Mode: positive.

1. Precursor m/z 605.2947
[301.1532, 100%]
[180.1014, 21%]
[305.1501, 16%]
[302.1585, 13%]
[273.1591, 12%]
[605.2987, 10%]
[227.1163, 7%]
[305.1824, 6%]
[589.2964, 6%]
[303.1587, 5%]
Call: C33H41N4O7+; most likely C33H40N4O7 as [M+H]+. No structure assigned. Likely class: Tetrapyrroles and derivatives. Observed at 4.4 min.
Fragment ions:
  m/z 180.1014 C10H14NO2+
  m/z 227.1163 C14H15N2O+
  m/z 305.1501 C21H21O2+
  m/z 305.1824 C17H25N2O3+

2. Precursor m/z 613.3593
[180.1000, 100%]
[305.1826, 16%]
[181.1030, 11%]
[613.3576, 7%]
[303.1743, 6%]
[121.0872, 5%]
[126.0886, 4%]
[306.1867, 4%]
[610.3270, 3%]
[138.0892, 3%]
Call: Ion formula probably C33H49N4O7+. Likely class: Tetrapyrroles and derivatives. Observed at 4.1 min.
Fragment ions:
  m/z 180.1000 C10H14NO2+
  m/z 305.1826 C17H25N2O3+
  m/z 613.3576 C33H49N4O7+ precursor

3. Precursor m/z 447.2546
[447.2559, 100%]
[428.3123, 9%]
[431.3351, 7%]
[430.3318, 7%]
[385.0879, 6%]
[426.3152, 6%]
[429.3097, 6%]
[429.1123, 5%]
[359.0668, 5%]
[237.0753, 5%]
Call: Ion formula C20H40NaO9+; adduct and structure open. Another ion of the same compound would help confirm this. Observed at 4.3 min.

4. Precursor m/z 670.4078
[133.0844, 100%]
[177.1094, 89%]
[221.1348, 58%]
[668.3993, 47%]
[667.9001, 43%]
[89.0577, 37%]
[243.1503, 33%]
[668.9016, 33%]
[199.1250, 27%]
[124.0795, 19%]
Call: By mass alone: 89.0577 C4H9O2+. Observed at 3.8 min.

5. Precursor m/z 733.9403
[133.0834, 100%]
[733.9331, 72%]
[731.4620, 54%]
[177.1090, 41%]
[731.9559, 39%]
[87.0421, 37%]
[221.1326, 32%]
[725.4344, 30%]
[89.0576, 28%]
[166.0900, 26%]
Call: By mass alone: 89.0576 C4H9O2+, 87.0421 C4H7O2+. Observed at 3.9 min.

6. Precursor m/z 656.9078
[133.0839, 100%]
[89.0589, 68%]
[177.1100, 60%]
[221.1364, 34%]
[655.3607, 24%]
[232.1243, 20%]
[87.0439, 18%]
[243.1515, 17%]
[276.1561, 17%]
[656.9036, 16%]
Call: By mass alone: 89.0589 C4H9O2+, 87.0439 C4H7O2+. Observed at 3.8 min.

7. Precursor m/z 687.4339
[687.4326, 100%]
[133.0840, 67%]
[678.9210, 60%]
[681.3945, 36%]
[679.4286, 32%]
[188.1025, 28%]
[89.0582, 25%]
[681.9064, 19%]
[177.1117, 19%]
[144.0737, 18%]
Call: By mass alone: 144.0737 C5H10N3O2+, 89.0582 C4H9O2+. Observed at 3.8 min.

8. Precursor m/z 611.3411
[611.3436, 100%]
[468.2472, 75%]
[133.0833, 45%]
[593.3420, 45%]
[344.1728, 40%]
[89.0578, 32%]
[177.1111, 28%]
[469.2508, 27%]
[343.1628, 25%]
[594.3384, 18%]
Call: C33H47N4O7+; most likely C33H46N4O7 as [M+H]+. No structure assigned. Likely class: Tetrapyrroles and derivatives. Observed at 3.7 min.
Fragment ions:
  m/z 344.1728 C22H22N3O+

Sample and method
Organism or sample type: Homo sapiens
Instrument: maXis impact HD
Extract: 90% ethanol-water
Material: stool (fecal swab)
Method: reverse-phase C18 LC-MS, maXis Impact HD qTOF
Study: American Gut Phase 1 - Metabolomics
MassIVE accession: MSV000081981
